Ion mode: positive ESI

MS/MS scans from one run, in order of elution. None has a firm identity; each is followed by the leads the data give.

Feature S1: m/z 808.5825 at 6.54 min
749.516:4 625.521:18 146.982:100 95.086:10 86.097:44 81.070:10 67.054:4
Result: Ion C44H84NNaO8P+, likely [M+Na]+ of C44H84NO8P; structure open. Likely class: Glycerophospholipids. Confidence 0.84.
Peak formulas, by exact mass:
  625.521: C41H69O4+
  146.982: C2H5NaO4P+
  95.086: C7H11+
  86.097: C5H12N+
  81.070: C6H9+
  67.054: C5H7+

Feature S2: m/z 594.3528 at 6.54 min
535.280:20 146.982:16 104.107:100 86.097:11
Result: A weak lead: LPC 22:4, C30H54NO7P, [M+Na]+. Confidence 0.62.
Peak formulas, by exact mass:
  535.280: C27H45NaO7P+ (C3H9N lost)
  146.982: C2H5NaO4P+
  104.107: C5H14NO+
  86.097: C5H12N+

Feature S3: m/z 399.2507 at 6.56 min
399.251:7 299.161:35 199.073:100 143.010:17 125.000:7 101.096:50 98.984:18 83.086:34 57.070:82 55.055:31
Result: [M+H]+ of C18H39O7P, probably Tri(butoxyethyl)phosphate, CCCCOCCOP(=O)(OCCOCCCC)OCCOCCCC. Likely class: Organic phosphoric acids and derivatives. Confidence 0.86.
Candidates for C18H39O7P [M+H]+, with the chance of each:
  Tri(butoxyethyl)phosphate, CCCCOCCOP(=O)(OCCOCCCC)OCCOCCCC: 0.86
  something else: 0.14
Peak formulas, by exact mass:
  399.251: C18H40O7P+ precursor
  299.161: C12H28O6P+ (piece *OP(=O)(OCCOCCCC)OCCOCCCC)
  199.073: C6H16O5P+
  143.010: C2H8O5P+
  125.000: C2H6O4P+
  101.096: C6H13O+ (piece *CCOCCCC)
  98.984: H4O4P+
  83.086: C6H11+
  57.070: C4H9+ (piece *CCCC)
  55.055: C4H7+

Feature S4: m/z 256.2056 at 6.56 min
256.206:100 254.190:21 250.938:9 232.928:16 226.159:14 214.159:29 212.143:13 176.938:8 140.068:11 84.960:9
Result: Ion formula probably C18H26N+.

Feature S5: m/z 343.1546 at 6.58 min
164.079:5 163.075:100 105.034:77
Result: [M+H]+ of C20H22O5; best candidate, uncertain: Di(propylene glycol) dibenzoate, CC(COCC(C)OC(=O)c1ccccc1)OC(=O)c1ccccc1. Likely class: Benzene and substituted derivatives. Confidence 0.60.
Candidates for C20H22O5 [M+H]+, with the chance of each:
  Di(propylene glycol) dibenzoate, CC(COCC(C)OC(=O)c1ccccc1)OC(=O)c1ccccc1: 0.60
  2-(2-benzoyloxypropoxy)propyl benzoate, CC(COC(=O)c1ccccc1)OCC(C)OC(=O)c1ccccc1: 0.11
  3-(3-benzoyloxypropoxy)propyl benzoate, O=C(OCCCOCCCOC(=O)c1ccccc1)c1ccccc1: 0.10
  2-(1-benzoyloxypropan-2-yloxy)propyl benzoate, CC(COC(=O)c1ccccc1)OC(C)COC(=O)c1ccccc1: 0.09
  something else: 0.10
Peak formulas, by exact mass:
  163.075: C10H11O2+
  105.034: C7H5O+

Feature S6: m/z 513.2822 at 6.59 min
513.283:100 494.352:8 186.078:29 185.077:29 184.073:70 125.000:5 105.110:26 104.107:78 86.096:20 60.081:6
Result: Small ions: 104.107 C5H14NO+, 86.096 C5H12N+, 60.081 C3H10N+.

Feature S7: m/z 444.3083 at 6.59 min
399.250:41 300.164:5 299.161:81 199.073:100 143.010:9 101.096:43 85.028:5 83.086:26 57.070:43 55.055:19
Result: Ion C20H47NO7P+, likely [M+NH4]+ of C20H43O7P; structure open. Likely class: Organic phosphoric acids and derivatives. Confidence 0.88.
Peak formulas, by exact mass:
  399.250: C18H40O7P+ (C2H7N lost)
  299.161: C12H28O6P+
  199.073: C6H16O5P+
  143.010: C2H8O5P+
  101.096: C6H13O+
  85.028: C4H5O2+
  83.086: C6H11+
  57.070: C4H9+
  55.055: C4H7+

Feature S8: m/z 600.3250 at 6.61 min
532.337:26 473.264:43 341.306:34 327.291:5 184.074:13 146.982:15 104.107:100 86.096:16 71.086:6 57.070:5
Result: Small ions: 104.107 C5H14NO+, 86.096 C5H12N+, 71.086 C5H11+.

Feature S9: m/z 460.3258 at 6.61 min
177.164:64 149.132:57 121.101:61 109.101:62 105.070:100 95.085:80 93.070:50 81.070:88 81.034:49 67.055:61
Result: A weak lead: FA 18:2 ester of glucose, C24H42O7, [M+NH4]+. Confidence 0.51.
Peak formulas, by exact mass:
  177.164: C13H21+
  149.132: C11H17+
  121.101: C9H13+
  109.101: C8H13+
  105.070: C8H9+
  95.085: C7H11+
  93.070: C7H9+
  81.070: C6H9+
  81.034: C5H5O+
  67.055: C5H7+

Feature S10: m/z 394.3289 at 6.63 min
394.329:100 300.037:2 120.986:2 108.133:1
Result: The ion is C22H45NNaO3+. Another ion of the same compound would help confirm this.

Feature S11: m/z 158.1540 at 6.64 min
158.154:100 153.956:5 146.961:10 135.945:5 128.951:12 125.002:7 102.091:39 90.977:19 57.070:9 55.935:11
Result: Ion C9H20NO+, likely [M+H]+ of C9H19NO; structure open.

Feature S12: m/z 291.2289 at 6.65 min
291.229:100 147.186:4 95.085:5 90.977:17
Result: The ion is C17H32NaO2+. Another ion of the same compound would help confirm this.

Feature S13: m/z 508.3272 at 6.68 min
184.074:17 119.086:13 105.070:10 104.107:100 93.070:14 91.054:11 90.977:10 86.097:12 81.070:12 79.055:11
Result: Ion formula probably C28H46NO7+. This scan alone may not settle the call. Confidence 0.86.
Peak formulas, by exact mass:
  184.074: C9H12O4+•
  119.086: C9H11+
  105.070: C8H9+
  104.107: C5H14NO+
  93.070: C7H9+
  91.054: C7H7+
  86.097: C5H12N+
  81.070: C6H9+
  79.055: C6H7+

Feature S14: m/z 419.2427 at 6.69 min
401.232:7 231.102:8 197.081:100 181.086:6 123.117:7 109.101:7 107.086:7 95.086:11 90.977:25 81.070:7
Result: Ion formula probably C24H35O6+. Confidence 0.90.
Peak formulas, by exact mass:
  401.232: C24H33O5+ (H2O lost)
  231.102: C14H15O3+
  197.081: C10H13O4+
  181.086: C10H13O3+
  123.117: C9H15+
  109.101: C8H13+
  107.086: C8H11+
  95.086: C7H11+
  81.070: C6H9+

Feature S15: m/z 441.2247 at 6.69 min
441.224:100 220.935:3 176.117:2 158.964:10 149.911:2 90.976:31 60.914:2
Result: Ion formula probably C24H34NaO6+. This scan alone may not settle the call.

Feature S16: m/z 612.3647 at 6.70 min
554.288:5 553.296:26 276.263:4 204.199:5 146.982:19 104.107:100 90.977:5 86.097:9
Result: Probably PC 22:2, C30H56NO8P, as [M+Na]+. Confidence 0.87.
Peak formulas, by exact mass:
  146.982: C2H5NaO4P+
  104.107: C5H14NO+
  86.097: C5H12N+

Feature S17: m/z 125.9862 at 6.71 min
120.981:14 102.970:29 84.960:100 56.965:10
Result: Likely calcium adduct ion: CaC3H4NO2+. Confidence 0.65.

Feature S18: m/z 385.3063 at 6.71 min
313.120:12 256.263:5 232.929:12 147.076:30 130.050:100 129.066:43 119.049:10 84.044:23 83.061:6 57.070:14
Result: [M+H]+ of C21H40N2O4; probably Gln-C16:0, CCCCCCCCCCCCCCCC(=O)NC(CCC(N)=O)C(=O)O or a near isomer. Likely class: Carboxylic acids and derivatives. Confidence 0.88.
Candidates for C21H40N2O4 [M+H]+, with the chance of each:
  Gln-C16:0, CCCCCCCCCCCCCCCC(=O)NC(CCC(N)=O)C(=O)O: 0.88
  something else: 0.12
Peak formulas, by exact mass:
  256.263: C16H34NO+
  147.076: C5H11N2O3+
  130.050: C5H8NO3+
  129.066: C5H9N2O2+
  119.049: C8H7O+
  84.044: C4H6NO+
  83.061: C4H7N2+
  57.070: C4H9+

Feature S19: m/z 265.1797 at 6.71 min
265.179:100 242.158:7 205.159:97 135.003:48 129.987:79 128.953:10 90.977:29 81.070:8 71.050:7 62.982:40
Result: Neutral losses: C2H4O2 to 205.159. Small ions: 81.070 C6H9+, 71.050 C4H7O+.

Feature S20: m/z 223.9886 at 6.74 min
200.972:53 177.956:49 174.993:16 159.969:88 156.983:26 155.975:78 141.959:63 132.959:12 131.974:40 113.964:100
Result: Likely inorganic or metal-containing ion. Confidence 0.80.

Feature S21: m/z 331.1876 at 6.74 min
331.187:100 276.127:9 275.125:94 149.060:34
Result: Ion formula probably C18H28NaO4+. This scan alone may not settle the call. Confidence 0.87.
Peak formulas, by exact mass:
  331.187: C18H28NaO4+ precursor
  275.125: C14H20NaO4+ (C4H8 lost)
  149.060: C9H9O2+

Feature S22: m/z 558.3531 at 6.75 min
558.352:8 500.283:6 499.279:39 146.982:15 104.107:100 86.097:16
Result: A weak lead: LPC 19:1, C27H54NO7P, [M+Na]+. Confidence 0.51.
Peak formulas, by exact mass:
  558.352: C27H54NNaO7P+ precursor
  499.279: C24H45NaO7P+ (C3H9N lost)
  146.982: C2H5NaO4P+
  104.107: C5H14NO+
  86.097: C5H12N+

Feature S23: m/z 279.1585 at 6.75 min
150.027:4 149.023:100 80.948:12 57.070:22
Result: Formula candidates: C16H23O4+ (score 0.57, explains 59%). Top candidate: [M+H]+ of C16H22O4. If C16H23O4+: peaks explained: 149.023 C8H5O3+, 57.070 C4H9+.

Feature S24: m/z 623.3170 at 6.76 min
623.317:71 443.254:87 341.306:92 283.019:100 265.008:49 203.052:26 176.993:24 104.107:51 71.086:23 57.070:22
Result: A weak lead: LPI 18:0, C27H53O12P, [M+Na]+. This scan alone may not settle the call. Confidence 0.66.
Peak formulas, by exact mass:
  623.317: C27H53NaO12P+ precursor
  443.254: C21H41NaO6P+
  341.306: C21H41O3+
  283.019: C6H13NaO9P+
  265.008: C6H11NaO8P+
  203.052: C6H12NaO6+
  176.993: C3H7NaO5P+
  71.086: C5H11+
  57.070: C4H9+

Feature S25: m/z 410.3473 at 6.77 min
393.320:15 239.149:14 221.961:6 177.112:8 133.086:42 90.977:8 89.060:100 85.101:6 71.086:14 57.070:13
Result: Tentatively 2-[2-[2-[2-(2-undecoxyethoxy)ethoxy]ethoxy]ethoxy]ethanol, CCCCCCCCCCCOCCOCCOCCOCCOCCO or a related isomer (C21H44O6, [M+NH4]+). Likely class: Organooxygen compounds. Confidence 0.64.
Candidates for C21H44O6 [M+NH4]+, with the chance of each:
  2-[2-[2-[2-(2-undecoxyethoxy)ethoxy]ethoxy]ethoxy]ethanol, CCCCCCCCCCCOCCOCCOCCOCCOCCO: 0.64
  CC(C)CCCCCCCCOCCOCCOCCOCCOCCO: 0.05
  something else: 0.31
Peak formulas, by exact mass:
  393.320: C21H45O6+ (NH3 lost)
  239.149: C10H23O6+
  85.101: C6H13+
  71.086: C5H11+
  57.070: C4H9+

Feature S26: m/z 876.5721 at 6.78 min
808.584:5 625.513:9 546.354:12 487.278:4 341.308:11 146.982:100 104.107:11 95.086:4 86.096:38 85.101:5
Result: Small ions: 104.107 C5H14NO+, 86.096 C5H12N+.

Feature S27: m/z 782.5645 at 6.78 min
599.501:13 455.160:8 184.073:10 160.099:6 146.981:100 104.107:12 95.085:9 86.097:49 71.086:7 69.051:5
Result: Probably PC 34:1, C42H82NO8P, as [M+Na]+. Confidence 0.77.
Peak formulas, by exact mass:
  599.501: C37H68NaO4+
  146.981: C2H5NaO4P+
  104.107: C5H14NO+
  95.085: C7H11+
  86.097: C5H12N+
  71.086: C5H11+

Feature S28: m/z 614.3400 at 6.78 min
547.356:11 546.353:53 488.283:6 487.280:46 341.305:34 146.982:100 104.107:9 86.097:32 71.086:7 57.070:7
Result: Small ions: 104.107 C5H14NO+, 86.097 C5H12N+, 71.086 C5H11+, 57.070 C4H9+.

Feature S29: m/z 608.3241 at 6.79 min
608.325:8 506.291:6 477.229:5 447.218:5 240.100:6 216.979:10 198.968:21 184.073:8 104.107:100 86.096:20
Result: Small ions: 104.107 C5H14NO+, 86.096 C5H12N+.

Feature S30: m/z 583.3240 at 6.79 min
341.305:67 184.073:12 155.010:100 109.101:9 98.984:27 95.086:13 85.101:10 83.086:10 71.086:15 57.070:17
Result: Probably LPI 18:0, C27H53O12P, as [M+H-H2O]+. Confidence 0.84.
Peak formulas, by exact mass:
  341.305: C21H41O3+
  184.073: C9H12O4+•
  155.010: C3H8O5P+
  109.101: C8H13+
  98.984: H4O4P+
  95.086: C7H11+
  85.101: C6H13+
  83.086: C6H11+
  71.086: C5H11+
  57.070: C4H9+

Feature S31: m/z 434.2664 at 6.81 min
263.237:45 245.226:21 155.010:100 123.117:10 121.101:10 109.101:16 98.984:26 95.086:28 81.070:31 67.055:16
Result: Ion formula probably C21H41NO6P+. Confidence 0.53.
Candidates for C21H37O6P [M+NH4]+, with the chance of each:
  CPA(18:2(9Z,12Z)/0:0), CCCCCC=CCC=CCCCCCCCC(=O)OCC1COP(=O)(O)O1: 0.44
  something else: 0.56
Peak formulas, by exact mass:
  263.237: C18H31O+
  245.226: C18H29+
  155.010: C3H8O5P+
  123.117: C9H15+
  121.101: C9H13+
  109.101: C8H13+
  98.984: H4O4P+
  95.086: C7H11+
  81.070: C6H9+
  67.055: C5H7+

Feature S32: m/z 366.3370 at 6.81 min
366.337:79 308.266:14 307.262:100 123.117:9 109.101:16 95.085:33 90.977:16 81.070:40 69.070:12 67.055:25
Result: A weak lead: FA 18:2 ester of choline, C23H44NO2, [M]+. Confidence 0.65.
Peak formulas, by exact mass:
  366.337: C23H44NO2+ precursor
  307.262: C20H35O2+ (C3H9N lost)
  123.117: C9H15+
  109.101: C8H13+
  95.085: C7H11+
  81.070: C6H9+
  69.070: C5H9+
  67.055: C5H7+

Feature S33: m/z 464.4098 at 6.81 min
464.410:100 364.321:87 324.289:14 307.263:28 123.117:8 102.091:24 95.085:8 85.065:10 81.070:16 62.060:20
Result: Ion C29H54NO3+, likely [M+H]+ of C29H53NO3; structure open. Likely class: Fatty Acyls. Confidence 0.82.
Candidates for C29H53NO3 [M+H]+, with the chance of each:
  CCCCCC=CCC=CCCCCCCCC(=O)OCCN1C(C)(C)CC(O)CC1(C)C (in silico): 0.20
  something else: 0.80
Peak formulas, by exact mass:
  464.410: C29H54NO3+ precursor
  364.321: C23H42NO2+
  324.289: C20H38NO2+
  307.263: C20H35O2+
  123.117: C9H15+
  102.091: C5H12NO+
  95.085: C7H11+
  85.065: C5H9O+
  81.070: C6H9+
  62.060: C2H8NO+

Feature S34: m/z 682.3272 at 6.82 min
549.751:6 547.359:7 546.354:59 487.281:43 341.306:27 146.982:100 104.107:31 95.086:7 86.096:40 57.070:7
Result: Small ions: 104.107 C5H14NO+, 95.086 C7H11+, 86.096 C5H12N+, 57.070 C4H9+.
